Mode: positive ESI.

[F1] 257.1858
112.0756 62 "C6H10NO+ (loss of C7H15NO2)"
135.9399 42
155.0700 294 "C8H11O3+ (loss of C5H14N2)"
212.1284 999 "C11H18NO3+ (loss of C2H7N)"
257.1865 766 "C13H25N2O3+ precursor"
-> Tentative composition C13H25N2O3+. This scan alone may not settle the call. tR 14.8 min.

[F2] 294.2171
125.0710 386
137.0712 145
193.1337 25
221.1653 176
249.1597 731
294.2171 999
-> Mass differences fit C2H7N to 249.1597. Formula candidates: C16H28N3O2+ 0.71. If C16H28N3O2+: assigned ions: 249.1597 C14H21N2O2+, 221.1653 C13H21N2O+, 137.0712 C7H9N2O+, 125.0710 C6H9N2O+. tR 14.5 min.

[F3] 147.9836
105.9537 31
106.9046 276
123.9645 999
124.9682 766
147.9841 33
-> Reads as inorganic or metal-containing ion. tR 14.9 min.

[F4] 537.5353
281.2948 273 "C18H37N2+"
282.2789 999 "C18H36NO+"
299.3051 213 "C18H39N2O+"
537.5375 48 "C34H69N2O2+ precursor"
-> [M+H]+ of C34H68N2O2; probably N-[2-(hexadecanoylamino)ethyl]hexadecanamide, CCCCCCCCCCCCCCCC(=O)NCCNC(=O)CCCCCCCCCCCCCCC or a near isomer. Likely class: Fatty Acyls. tR 15.0 min.
Candidates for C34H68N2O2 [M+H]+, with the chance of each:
- N-[2-(hexadecanoylamino)ethyl]hexadecanamide, CCCCCCCCCCCCCCCC(=O)NCCNC(=O)CCCCCCCCCCCCCCC: 73%
- 2-hexyl-N-[2-(2-hexyldecanoylamino)ethyl]decanamide, CCCCCCCCC(CCCCCC)C(=O)NCCNC(=O)C(CCCCCC)CCCCCCCC: 4%
- other: 23%

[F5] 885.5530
419.2233 75
445.2020 72
446.2086 73
447.2166 104
473.1976 66
474.2044 122
475.2108 87 "C29H31O6+"
519.2404 104
547.2344 999 "C33H31N4O4+"
579.2617 94
606.2471 132 "C35H34N4O6+•"
607.2556 841 "C35H35N4O6+"
857.5516 53
885.5557 150 "C55H73N4O6+ precursor"
-> [M+H]+ of C55H72N4O6; a weak lead is Pheophytin-b, C=Cc1c(C)c2cc3nc(c4c5[nH]c(cc6nc(cc1[nH]2)C(C=O)=C6CC)c(C)c5C(=O)C4C(=O)OC)C(CCC(=O)OCC=C(C)CCCC(C)CCCC(C)CCCC(C)C)C3C or something close to it. Likely class: Tetrapyrroles and derivatives. tR 14.6 min.
Candidates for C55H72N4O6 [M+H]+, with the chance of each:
- Pheophytin-b, C=Cc1c(C)c2cc3nc(c4c5[nH]c(cc6nc(cc1[nH]2)C(C=O)=C6CC)c(C)c5C(=O)C4C(=O)OC)C(CCC(=O)OCC=C(C)CCCC(C)CCCC(C)CCCC(C)C)C3C: 64%
- other: 36%

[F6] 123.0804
81.0695 8 "C6H9+ (loss of C2H2O)"
95.0858 12 "C7H11+ (loss of CO)"
123.0806 999 "C8H11O+ precursor"
-> C8H11O+; most likely C8H10O as [M+H]+. No structure assigned. tR 14.8 min.
Candidates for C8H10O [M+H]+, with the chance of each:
- 2,6-Xylenol, Cc1cccc(C)c1O: 17%
- 2,3-dimethylphenol, Cc1cccc(O)c1C: 8%
- 3,4-Xylenol, Cc1ccc(O)cc1C: 6%
- 2-Phenylethanol, OCCc1ccccc1: 5%
- 2,4-dimethylphenol, Cc1ccc(O)c(C)c1: 5%
- other: 59%

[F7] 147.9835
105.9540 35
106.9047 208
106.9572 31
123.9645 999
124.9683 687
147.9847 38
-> Reads as inorganic or metal-containing ion. tR 14.6 min.

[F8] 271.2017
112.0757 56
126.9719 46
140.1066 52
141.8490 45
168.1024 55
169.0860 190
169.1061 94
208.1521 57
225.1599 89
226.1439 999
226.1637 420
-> Mass differences fit C2H7N to 226.1439. tR 14.6 min.

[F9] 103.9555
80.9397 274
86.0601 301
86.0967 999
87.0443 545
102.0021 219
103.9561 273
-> Unknown. tR 14.7 min.

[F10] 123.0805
81.0703 10 "C6H9+ (loss of C2H2O)"
95.0862 9 "C7H11+ (loss of CO)"
105.0697 9 "C8H9+ (loss of H2O)"
123.0805 999 "C8H11O+ precursor"
-> C8H11O+; most likely C8H10O as [M+H]+. No structure assigned. tR 14.7 min.
Candidates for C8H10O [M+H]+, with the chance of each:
- 5-methylbicyclo[2.2.1]hept-5-en-2-one, CC1=CC2CC1CC2=O: 12%
- 4-ethenylcyclohex-2-en-1-one, C=CC1C=CC(=O)CC1: 8%
- 1-(4-methylcyclopenta-1,3-dien-1-yl)ethanone, CC(=O)C1=CC=C(C)C1: 6%
- oct-4-en-1-yn-3-one, C#CC(=O)C=CCCC: 5%
- other: 69%

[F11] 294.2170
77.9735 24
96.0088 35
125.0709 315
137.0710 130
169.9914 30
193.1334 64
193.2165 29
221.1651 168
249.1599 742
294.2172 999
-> Mass differences fit C2H7N to 249.1599. Formula candidates: C16H28N3O2+ 0.58. If C16H28N3O2+: fragment formulas: 249.1599 C14H21N2O2+, 221.1651 C13H21N2O+, 193.1334 C11H17N2O+, 137.0710 C7H9N2O+, 125.0709 C6H9N2O+, 96.0088 C4H2NO2+. tR 15.0 min.

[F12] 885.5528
141.9644 33
232.2761 39
244.9416 36
252.9767 38
311.9206 39
447.2171 40
472.3061 40
474.2041 50
475.2117 57
519.2402 174 "C32H31N4O3+"
534.6516 40
547.2345 999 "C33H31N4O4+"
579.2581 68 "C34H35N4O5+"
606.2426 67
607.2571 834 "C35H35N4O6+"
823.4637 42
858.2028 49
885.5446 151 "C55H73N4O6+ precursor"
-> [M+H]+ of C55H72N4O6; a weak lead is Pheophytin-b, C=Cc1c(C)c2cc3nc(c4c5[nH]c(cc6nc(cc1[nH]2)C(C=O)=C6CC)c(C)c5C(=O)C4C(=O)OC)C(CCC(=O)OCC=C(C)CCCC(C)CCCC(C)CCCC(C)C)C3C or something close to it. Likely class: Tetrapyrroles and derivatives. tR 14.9 min.
Candidates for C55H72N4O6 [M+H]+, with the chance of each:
- Pheophytin-b, C=Cc1c(C)c2cc3nc(c4c5[nH]c(cc6nc(cc1[nH]2)C(C=O)=C6CC)c(C)c5C(=O)C4C(=O)OC)C(CCC(=O)OCC=C(C)CCCC(C)CCCC(C)CCCC(C)C)C3C: 64%
- other: 36%

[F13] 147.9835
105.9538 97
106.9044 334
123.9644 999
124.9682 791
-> Reads as inorganic or metal-containing ion. tR 14.7 min.

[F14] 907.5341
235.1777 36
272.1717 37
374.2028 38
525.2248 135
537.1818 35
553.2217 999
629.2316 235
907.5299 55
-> Tentative composition C55H72N4NaO6+. tR 14.7 min.
Candidates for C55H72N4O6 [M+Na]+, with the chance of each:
- Pheophytin-b, C=Cc1c(C)c2cc3nc(c4c5[nH]c(cc6nc(cc1[nH]2)C(C=O)=C6CC)c(C)c5C(=O)C4C(=O)OC)C(CCC(=O)OCC=C(C)CCCC(C)CCCC(C)CCCC(C)C)C3C: 30%
- other: 70%

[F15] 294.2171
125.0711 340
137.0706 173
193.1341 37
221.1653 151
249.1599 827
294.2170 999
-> Mass differences fit C2H7N to 249.1599. Formula candidates: C16H28N3O2+ 0.76. If C16H28N3O2+: fragments: 249.1599 C14H21N2O2+, 221.1653 C13H21N2O+, 193.1341 C11H17N2O+, 137.0706 C7H9N2O+, 125.0711 C6H9N2O+. tR 14.7 min.

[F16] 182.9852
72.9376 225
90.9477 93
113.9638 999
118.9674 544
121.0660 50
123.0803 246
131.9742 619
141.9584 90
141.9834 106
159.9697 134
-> Reads as inorganic or metal-containing ion. tR 14.7 min.

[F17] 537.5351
281.2950 243 "C18H37N2+"
282.2790 999 "C18H36NO+"
299.3059 154 "C18H39N2O+"
537.5353 50 "C34H69N2O2+ precursor"
-> [M+H]+ of C34H68N2O2; probably N-[2-(hexadecanoylamino)ethyl]hexadecanamide, CCCCCCCCCCCCCCCC(=O)NCCNC(=O)CCCCCCCCCCCCCCC or a near isomer. Likely class: Fatty Acyls. tR 14.9 min.
Candidates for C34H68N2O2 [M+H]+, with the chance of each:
- N-[2-(hexadecanoylamino)ethyl]hexadecanamide, CCCCCCCCCCCCCCCC(=O)NCCNC(=O)CCCCCCCCCCCCCCC: 73%
- 2-hexyl-N-[2-(2-hexyldecanoylamino)ethyl]decanamide, CCCCCCCCC(CCCCCC)C(=O)NCCNC(=O)C(CCCCCC)CCCCCCCC: 4%
- other: 23%

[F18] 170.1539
111.1171 149 "C8H15+ (loss of C2H5NO)"
128.1435 999 "C8H18N+ (loss of C2H2O)"
170.1540 446 "C10H20NO+ precursor"
-> C10H20NO+; most likely C10H19NO as [M+H]+. No structure assigned. tR 15.0 min.
Candidates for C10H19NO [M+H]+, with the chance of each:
- 1-(azonan-1-yl)ethanone, CC(=O)N1CCCCCCCC1: 22%
- other: 78%

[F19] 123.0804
76.0636 6
81.0701 8 "C6H9+ (loss of C2H2O)"
95.0857 12 "C7H11+ (loss of CO)"
101.9534 6
123.0806 999 "C8H11O+ precursor"
-> C8H11O+; most likely C8H10O as [M+H]+. No structure assigned. tR 15.0 min.
Candidates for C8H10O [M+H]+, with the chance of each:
- 2-methylbicyclo[3.1.0]hex-2-ene-6-carbaldehyde, CC1=CCC2C(C=O)C12: 6%
- 2-propan-2-ylcyclopenta-2,4-dien-1-one, CC(C)C1=CC=CC1=O: 4%
- other: 90%

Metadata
Instrument: Q Exactive
Sample metadata: method: Scherzo column, positive ESI, Q Exactive; run type: pooled QC
Project: Tomato Endophyte Positive Mode
